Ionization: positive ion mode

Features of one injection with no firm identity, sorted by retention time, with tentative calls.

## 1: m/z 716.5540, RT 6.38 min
89.0586:671[C4H9O2+] 133.0847:673[C6H13O3+] 177.1131:398 221.1397:201[C13H19NO2+•] 285.2757:291 329.2992:231 503.3037:166[C22H47O12+] 699.5219:368[C36H75O12+] 700.5331:176 716.5513:999[C36H78NO12+ precursor]
Ion formula probably C36H78NO12+. Likely class: Organooxygen compounds. Estimated probability 0.74.

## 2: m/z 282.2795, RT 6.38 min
81.0690:51[C6H9+] 83.0857:59[C6H11+] 97.1013:92[C7H13+] 100.0753:49[C5H10NO+] 111.1167:65[C8H15+] 135.1166:56[C10H15+] 149.1328:54[C11H17+] 247.2416:211[C18H31+] 265.2534:246[C18H33O+] 282.2793:999[C18H36NO+ precursor]
Tentatively the lipid FA 18:1 amide (C18H35NO, [M+H]+). Estimated probability 0.53.

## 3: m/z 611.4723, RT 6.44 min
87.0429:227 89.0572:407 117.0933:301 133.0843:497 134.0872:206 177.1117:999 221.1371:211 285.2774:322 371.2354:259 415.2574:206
Ion C32H67O10+, likely [M+H]+ of C32H66O10; structure open.
